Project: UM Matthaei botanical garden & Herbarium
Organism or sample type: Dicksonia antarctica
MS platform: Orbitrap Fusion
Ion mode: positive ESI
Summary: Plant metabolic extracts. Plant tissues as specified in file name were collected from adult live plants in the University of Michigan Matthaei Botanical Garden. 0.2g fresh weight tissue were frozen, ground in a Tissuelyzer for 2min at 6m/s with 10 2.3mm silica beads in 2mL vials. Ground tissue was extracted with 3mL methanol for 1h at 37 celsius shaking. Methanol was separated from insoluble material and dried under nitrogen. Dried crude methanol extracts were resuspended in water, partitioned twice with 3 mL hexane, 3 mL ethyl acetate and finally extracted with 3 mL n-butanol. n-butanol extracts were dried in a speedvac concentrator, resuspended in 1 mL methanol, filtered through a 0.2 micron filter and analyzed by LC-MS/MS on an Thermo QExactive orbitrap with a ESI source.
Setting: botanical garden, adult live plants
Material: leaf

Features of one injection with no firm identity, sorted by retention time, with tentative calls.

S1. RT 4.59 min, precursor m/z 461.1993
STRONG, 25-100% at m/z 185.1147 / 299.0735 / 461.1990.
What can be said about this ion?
Candidate ion formulas, none certain: C19H34NaO11+ (92% of fragment height). If right, neutral C19H34O11, [M+Na]+. If C19H34NaO11+: main product ions: 299.0735 C11H16NaO8+, 185.1147 C8H18NaO3+.

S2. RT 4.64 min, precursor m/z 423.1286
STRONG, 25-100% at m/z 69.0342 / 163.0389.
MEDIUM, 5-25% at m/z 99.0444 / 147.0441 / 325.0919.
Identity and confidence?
[M+H-H2O]+ of C20H24O11; a weak lead is C=C(CCO)C(=O)OCC1OC(OC(=O)C=Cc2ccc(O)c(O)c2)C(O)C(O)C1O or something close to it.
Structure candidates for C20H24O11 [M+H-H2O]+, most likely first: C=C(CCO)C(=O)OCC1OC(OC(=O)C=Cc2ccc(O)c(O)c2)C(O)C(O)C1O (0.41); not listed (0.59)
Fragment ions: 69.0342 C4H5O+; 99.0444 C5H7O2+; 147.0441 C9H7O2+; 325.0919 C15H17O8+ (C5H6O2 lost)

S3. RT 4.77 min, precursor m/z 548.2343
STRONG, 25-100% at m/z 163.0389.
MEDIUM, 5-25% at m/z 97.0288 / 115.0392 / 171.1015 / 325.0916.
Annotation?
[M+NH4]+ of C24H34O13; a weak lead is CCC(C)OC1OC(COC2OCC(O)(COC(=O)C=Cc3ccc(O)c(O)c3)C2O)C(O)C(O)C1O or something close to it.
Fragment ions: 97.0288 C5H5O2+; 115.0392 C5H7O3+; 171.1015 C9H15O3+; 325.0916 C15H17O8+
